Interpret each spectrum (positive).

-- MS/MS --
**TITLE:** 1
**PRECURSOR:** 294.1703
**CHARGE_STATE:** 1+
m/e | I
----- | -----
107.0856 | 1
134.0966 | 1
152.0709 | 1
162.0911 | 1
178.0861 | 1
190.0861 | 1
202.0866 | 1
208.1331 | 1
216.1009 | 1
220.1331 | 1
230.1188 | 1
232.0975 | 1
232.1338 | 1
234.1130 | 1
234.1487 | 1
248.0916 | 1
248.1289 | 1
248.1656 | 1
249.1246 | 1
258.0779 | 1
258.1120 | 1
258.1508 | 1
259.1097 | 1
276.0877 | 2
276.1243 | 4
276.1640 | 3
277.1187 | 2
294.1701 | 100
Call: Tentative composition C16H24NO4+. It comes off at 141 s.

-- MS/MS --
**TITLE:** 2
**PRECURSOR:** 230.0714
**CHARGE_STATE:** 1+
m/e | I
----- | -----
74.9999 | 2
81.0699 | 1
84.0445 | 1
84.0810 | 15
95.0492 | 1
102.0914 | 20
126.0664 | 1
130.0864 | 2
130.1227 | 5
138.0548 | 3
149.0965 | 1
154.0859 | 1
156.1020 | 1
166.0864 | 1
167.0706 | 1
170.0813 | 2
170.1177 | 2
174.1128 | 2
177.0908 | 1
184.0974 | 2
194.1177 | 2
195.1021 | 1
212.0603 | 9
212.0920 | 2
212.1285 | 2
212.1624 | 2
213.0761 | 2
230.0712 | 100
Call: Mass differences fit H2O to 212.0603. By mass alone: 170.0813 C8H12NO3+, 167.0706 C9H11O3+, 166.0864 C9H12NO2+, 156.1020 C8H14NO2+, 154.0859 C8H12NO2+, 126.0664 C5H8N3O+, 102.0914 C5H12NO+. No confident formula. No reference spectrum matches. It comes off at 159 s.

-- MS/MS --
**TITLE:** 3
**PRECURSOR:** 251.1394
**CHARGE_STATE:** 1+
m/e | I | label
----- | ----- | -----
81.0702 | 2 | C6H9+
83.0494 | 11 | C5H7O+
87.0442 | 10 | C4H7O2+
99.0441 | 2 | 
101.0599 | 1 | 
109.0646 | 2 | C7H9O+
111.0863 | 2 | 
115.0755 | 2 | C6H11O2+
117.0912 | 2 | C6H13O2+
122.0601 | 6 | C7H8NO+
127.0755 | 9 | C7H11O2+
138.0550 | 3 | C7H8NO2+
139.0869 | 2 | C7H11N2O+
140.0707 | 19 | C7H10NO2+
149.0601 | 2 | C9H9O2+
178.0864 | 7 | C10H12NO2+ (C3H7NO lost)
192.1019 | 8 | C11H14NO2+ (C2H5NO lost)
205.0983 | 2 | 
205.1350 | 3 | 
206.0814 | 6 | C11H12NO3+ (C2H7N lost)
207.1130 | 2 | C11H15N2O2+ (C2H4O lost)
215.0830 | 8 | 
215.1183 | 10 | C13H15N2O+ (2 H2O lost)
223.1454 | 2 | 
233.0923 | 25 | 
233.1288 | 39 | C13H17N2O2+ (H2O lost)
234.1127 | 6 | C13H16NO3+ (NH3 lost)
251.1396 | 100 | precursor
Call: Likely formula C13H18N2O3 ([M+H]+, ion C13H19N2O3+). It comes off at 167 s.
Structure candidates for C13H18N2O3 [M+H]+, most likely first: Cladosin C (major tautomer), CC(C)=C1NC(=O)C(C(=N)C=CCC(C)O)=C1O 0.13; none of these 0.87

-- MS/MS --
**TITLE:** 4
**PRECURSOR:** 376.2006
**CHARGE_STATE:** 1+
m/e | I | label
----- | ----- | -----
117.0911 | 36 | C6H13O2+
120.9956 | 20 | C3H5O3S+
139.0061 | 100 | C3H7O4S+
157.0168 | 21 | C3H9O5S+
175.1332 | 6 | C9H19O3+
179.0378 | 4 | C6H11O4S+
197.0479 | 49 | C6H13O5S+
215.0578 | 9 | C6H15O6S+
255.0901 | 15 | 
277.1074 | 6 | 
295.1178 | 5 | 
305.1017 | 4 | 
313.1300 | 5 | 
323.0760 | 3 | 
323.1133 | 7 | 
331.1422 | 34 | C12H27O8S+ (C2H7N lost)
341.0866 | 3 | 
341.1231 | 6 | 
Call: Likely formula C14H30O8S ([M+NH4]+, ion C14H34NO8S+). It comes off at 176 s.

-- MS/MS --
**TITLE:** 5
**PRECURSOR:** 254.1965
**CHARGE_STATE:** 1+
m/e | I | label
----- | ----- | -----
75.0443 | 33 | C3H7O2+
84.0811 | 5 | 
87.0442 | 29 | C4H7O2+
89.0599 | 8 | C4H9O2+
91.0390 | 5 | C3H7O3+
93.0547 | 9 | C3H9O3+
97.0285 | 5 | C5H5O2+
97.0648 | 6 | C6H9O+
110.0600 | 6 | 
112.0869 | 12 | 
115.0752 | 11 | C6H11O2+
117.0910 | 26 | C6H13O2+
121.0320 | 9 | 
133.0860 | 50 | C6H13O3+
176.0710 | 5 | 
180.1385 | 7 | 
190.0860 | 7 | 
191.1277 | 9 | C9H19O4+ (C2H9NO lost)
194.0812 | 6 | 
194.1172 | 15 | 
194.1538 | 5 | 
208.0967 | 5 | 
208.1322 | 11 | 
209.1385 | 100 | C9H21O5+ (C2H7N lost)
236.0910 | 22 | 
236.1271 | 19 | 
236.1637 | 30 | 
237.1247 | 8 | 
Call: Tentative composition C11H28NO5+. It comes off at 142 s.

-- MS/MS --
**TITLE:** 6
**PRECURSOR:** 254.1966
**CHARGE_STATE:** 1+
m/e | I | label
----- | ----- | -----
83.0494 | 8 | C5H7O+
84.0809 | 9 | 
87.0444 | 18 | C4H7O2+
89.0598 | 47 | C4H9O2+
93.0704 | 9 | C7H9+
99.0438 | 9 | C5H7O2+
101.0599 | 10 | C5H9O2+
103.0754 | 29 | C5H11O2+
133.0861 | 13 | C6H13O3+
151.0966 | 100 | C6H15O4+
152.0345 | 11 | 
164.1073 | 7 | 
166.0863 | 7 | 
190.0854 | 11 | 
192.1024 | 8 | 
194.1543 | 7 | 
208.0957 | 13 | 
208.1336 | 8 | 
209.0446 | 6 | 
209.1388 | 58 | C9H21O5+ (C2H7N lost)
218.0816 | 10 | 
218.1181 | 7 | 
222.0407 | 8 | 
236.0915 | 47 | 
236.1269 | 21 | 
236.1650 | 12 | 
236.2010 | 46 | 
237.1235 | 29 | 
Call: Likely formula C11H24O5 ([M+NH4]+, ion C11H28NO5+). It comes off at 169 s.

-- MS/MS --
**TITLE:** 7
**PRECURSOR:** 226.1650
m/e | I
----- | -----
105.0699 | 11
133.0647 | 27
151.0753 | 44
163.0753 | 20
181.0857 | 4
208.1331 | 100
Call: The ion is C9H24NO5+. This scan alone may not settle the call. Much of the strong signal is not assigned to this ion. It comes off at 141 s.

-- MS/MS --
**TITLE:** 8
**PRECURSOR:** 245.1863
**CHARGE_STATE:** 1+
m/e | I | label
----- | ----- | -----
79.0545 | 4 | 
96.0808 | 9 | C6H10N+
114.0914 | 100 | C6H12NO+ (piece *C(=O)CCCCCN)
115.0753 | 4 | C6H11O2+ (piece *CCCCCC(=O)O)
132.1019 | 27 | C6H14NO2+ (piece *NCCCCCC(=O)O)
227.1755 | 17 | C12H23N2O2+ (H2O lost)
228.1596 | 90 | C12H22NO3+ (NH3 lost)
245.1862 | 100 | precursor
Call: Likely N-(6-aminohexanoyl)-6-aminohexanoic acid, NCCCCCC(=O)NCCCCCC(=O)O (C12H24N2O3, [M+H]+). Likely class: Fatty Acyls. It comes off at 140 s.
Structure candidates for C12H24N2O3 [M+H]+, most likely first: N-(6-aminohexanoyl)-6-aminohexanoic acid, NCCCCCC(=O)NCCCCCC(=O)O 0.74; none of these 0.26

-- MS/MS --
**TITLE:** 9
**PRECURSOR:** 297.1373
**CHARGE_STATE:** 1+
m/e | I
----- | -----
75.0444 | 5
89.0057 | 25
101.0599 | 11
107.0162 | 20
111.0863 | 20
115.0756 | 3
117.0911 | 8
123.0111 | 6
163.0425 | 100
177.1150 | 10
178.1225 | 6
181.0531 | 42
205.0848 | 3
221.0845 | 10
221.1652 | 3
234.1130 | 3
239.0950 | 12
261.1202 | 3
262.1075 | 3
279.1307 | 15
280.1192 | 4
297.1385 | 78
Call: By mass alone: 117.0911 C6H13O2+, 101.0599 C5H9O2+, 75.0444 C3H7O2+. Candidate ion formulas, none certain: C12H25O6S+ (66% of fragment height). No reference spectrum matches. It comes off at 177 s.

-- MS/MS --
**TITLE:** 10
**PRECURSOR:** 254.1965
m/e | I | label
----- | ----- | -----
87.0442 | 5 | C4H7O2+
89.0599 | 82 | C4H9O2+
103.0391 | 3 | 
103.0755 | 24 | C5H11O2+
107.0704 | 7 | C4H11O3+
127.0754 | 4 | 
133.0861 | 67 | C6H13O3+
147.1017 | 12 | 
151.0968 | 6 | C6H15O4+
191.1282 | 9 | C9H19O4+ (C2H9NO lost)
209.1387 | 100 | C9H21O5+ (C2H7N lost)
236.1637 | 4 | 
Call: Likely formula C11H24O5 ([M+NH4]+, ion C11H28NO5+). Likely class: Organooxygen compounds. It comes off at 154 s.
Structure candidates for C11H24O5 [M+NH4]+, most likely first: 1-[2-[2-(2-ethoxyethoxy)ethoxy]ethoxy]-2-methoxyethane, CCOCCOCCOCCOCCOC 0.21; none of these 0.79

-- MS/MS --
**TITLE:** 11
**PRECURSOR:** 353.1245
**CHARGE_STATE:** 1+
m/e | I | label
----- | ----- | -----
139.0731 | 2 | C6H12NaO2+
157.0837 | 3 | C6H14NaO3+
160.9881 | 3 | C3H6NaO4S+
178.9986 | 3 | 
197.1150 | 12 | C9H18NaO3+
215.1257 | 10 | C9H20NaO4+
237.0406 | 2 | C6H14NaO6S+
255.1569 | 30 | C12H24NaO4+ (H2O4S lost)
271.1522 | 1 | 
335.1175 | 1 | 
353.1245 | 100 | precursor
Call: Likely formula C12H26O8S ([M+Na]+, ion C12H26NaO8S+). It comes off at 178 s.

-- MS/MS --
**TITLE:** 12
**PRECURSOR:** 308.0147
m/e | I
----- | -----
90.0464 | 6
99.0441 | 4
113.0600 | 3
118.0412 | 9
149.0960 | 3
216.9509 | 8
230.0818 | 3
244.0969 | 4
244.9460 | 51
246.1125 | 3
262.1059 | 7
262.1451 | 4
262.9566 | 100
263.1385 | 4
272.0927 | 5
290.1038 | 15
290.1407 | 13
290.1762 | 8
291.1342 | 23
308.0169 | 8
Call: Mass differences fit C2H7N to 262.9566. Candidate ion formulas, none certain: C14H11ClNO3S+ (49% of fragment height). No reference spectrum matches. It comes off at 163 s.

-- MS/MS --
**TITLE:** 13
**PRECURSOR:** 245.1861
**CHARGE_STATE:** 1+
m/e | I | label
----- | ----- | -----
79.0543 | 6 | C6H7+
86.0965 | 6 | C5H12N+ (piece *CCCCCN)
96.0809 | 7 | C6H10N+
97.0649 | 5 | C6H9O+
114.0914 | 94 | C6H12NO+ (piece *C(=O)CCCCCN)
115.0754 | 4 | C6H11O2+ (piece *CCCCCC(=O)O)
132.1019 | 29 | C6H14NO2+ (piece *NCCCCCC(=O)O)
147.0551 | 9 | 
168.0657 | 4 | 
172.0757 | 5 | 
182.0968 | 3 | 
200.0705 | 12 | 
227.1752 | 15 | C12H23N2O2+ (H2O lost)
228.1595 | 87 | C12H22NO3+ (NH3 lost)
245.1867 | 100 | precursor
Call: Likely N-(6-aminohexanoyl)-6-aminohexanoic acid, NCCCCCC(=O)NCCCCCC(=O)O (C12H24N2O3, [M+H]+). Likely class: Fatty Acyls. It comes off at 147 s.
Structure candidates for C12H24N2O3 [M+H]+, most likely first: N-(6-aminohexanoyl)-6-aminohexanoic acid, NCCCCCC(=O)NCCCCCC(=O)O 0.72; none of these 0.28

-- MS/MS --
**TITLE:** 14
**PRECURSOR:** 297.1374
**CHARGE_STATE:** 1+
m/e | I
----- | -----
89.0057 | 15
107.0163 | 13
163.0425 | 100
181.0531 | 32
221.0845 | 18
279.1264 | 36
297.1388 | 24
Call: Mass differences fit H2O to 279.1264. Candidate ion formulas, none certain: C12H25O6S+ (92% of fragment height). Top candidate: [M+H]+ of C12H24O6S. Assuming C12H25O6S+: peaks explained: 279.1264 C12H23O5S+, 221.0845 C9H17O4S+, 181.0531 C6H13O4S+, 163.0425 C6H11O3S+, 107.0163 C3H7O2S+, 89.0057 C3H5OS+. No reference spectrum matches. It comes off at 171 s.

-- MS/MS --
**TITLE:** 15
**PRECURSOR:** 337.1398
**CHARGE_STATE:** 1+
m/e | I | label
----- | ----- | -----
83.0494 | 2 | C5H7O+
109.0649 | 2 | C7H9O+
111.0441 | 2 | C6H7O2+
124.0755 | 2 | C7H10NO+
139.0730 | 5 | 
155.0679 | 8 | 
159.0805 | 2 | C11H11O+
166.0499 | 2 | C8H8NO3+
173.0963 | 2 | C12H13O+
205.0974 | 2 | C11H13N2O2+
213.1096 | 12 | 
262.0841 | 4 | C14H14O5+•
263.0941 | 3 | 
273.1235 | 6 | C15H17N2O3+ (CH2O2 + H2O lost)
274.1078 | 2 | C15H16NO4+ (CH5NO2 lost)
275.1395 | 7 | C15H19N2O3+ (CH2O3 lost)
277.1177 | 3 | C14H17N2O4+ (C2H4O2 lost)
291.0958 | 3 | 
291.1341 | 8 | C15H19N2O4+ (CH2O2 lost)
293.1502 | 2 | C15H21N2O4+ (CO2 lost)
301.1175 | 7 | 
305.1137 | 2 | C15H17N2O5+ (CH4O lost)
319.0907 | 3 | 
319.1285 | 39 | C16H19N2O5+ (H2O lost)
319.1646 | 3 | 
320.1153 | 6 | 
320.1532 | 2 | 
337.1382 | 100 | precursor
Call: Likely formula C16H20N2O6 ([M+H]+, ion C16H21N2O6+). It comes off at 136 s.

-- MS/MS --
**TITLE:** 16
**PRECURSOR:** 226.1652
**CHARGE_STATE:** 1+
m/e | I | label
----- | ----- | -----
89.0599 | 51 | C4H9O2+
103.0755 | 100 | C5H11O2+ (piece *CCOCCOC)
121.0860 | 4 | C5H13O3+
133.0860 | 29 | C6H13O3+ (C3H11NO2 lost)
147.1017 | 12 | C7H15O3+ (piece *CCOCCOCCOC)
165.1123 | 4 | C7H17O4+ (C2H7NO lost)
177.1124 | 4 | 
208.0606 | 14 | 
208.1320 | 3 | 
209.1386 | 54 | C9H21O5+ (NH3 lost)
Call: Likely COCCOCCOCCOCCO (C9H20O5, [M+NH4]+). Likely class: Organooxygen compounds. It comes off at 168 s.
Structure candidates for C9H20O5 [M+NH4]+, most likely first: COCCOCCOCCOCCO 0.71; none of these 0.29

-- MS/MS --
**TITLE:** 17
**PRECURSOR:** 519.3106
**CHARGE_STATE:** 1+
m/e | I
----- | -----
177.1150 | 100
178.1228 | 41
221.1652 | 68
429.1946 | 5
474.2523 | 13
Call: Mass differences fit C2H7N to 474.2523. Candidate ion formulas, none certain: C25H47N2O7S+ (94% of fragment height). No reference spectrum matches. It comes off at 163 s.

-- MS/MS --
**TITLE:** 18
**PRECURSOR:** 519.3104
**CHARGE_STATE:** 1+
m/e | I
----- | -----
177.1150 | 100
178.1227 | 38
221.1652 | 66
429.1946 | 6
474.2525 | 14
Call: Mass differences fit C2H7N to 474.2525. Candidate ion formulas, none certain: C25H47N2O7S+ (94% of fragment height). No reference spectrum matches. It comes off at 174 s.

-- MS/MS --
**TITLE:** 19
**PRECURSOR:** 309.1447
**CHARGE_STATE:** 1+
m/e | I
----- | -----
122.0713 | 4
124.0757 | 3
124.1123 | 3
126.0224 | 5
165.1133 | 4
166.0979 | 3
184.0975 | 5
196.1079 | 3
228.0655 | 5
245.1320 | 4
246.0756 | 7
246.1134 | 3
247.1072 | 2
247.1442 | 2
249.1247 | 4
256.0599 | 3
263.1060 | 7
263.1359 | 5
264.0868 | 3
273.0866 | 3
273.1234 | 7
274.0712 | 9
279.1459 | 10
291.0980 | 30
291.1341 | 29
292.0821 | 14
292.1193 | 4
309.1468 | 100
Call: Mass differences fit H2O to 291.1341, 2 H2O to 273.1234. By mass alone: 166.0979 C8H12N3O+, 165.1133 C8H13N4+, 124.1123 C8H14N+, 124.0757 C7H10NO+, 122.0713 C6H8N3+. No confident formula. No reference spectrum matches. It comes off at 138 s.

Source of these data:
Source given for the study: environmental samples
Instrument: Q Exactive
Preparation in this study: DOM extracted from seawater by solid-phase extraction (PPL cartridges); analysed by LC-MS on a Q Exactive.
Setting: coral reef
Extract: solid-phase extraction (PPL)
Material: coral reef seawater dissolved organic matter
Method: Q Exactive LC-MS
Title: DOM - Curacao Coral Reef
MassIVE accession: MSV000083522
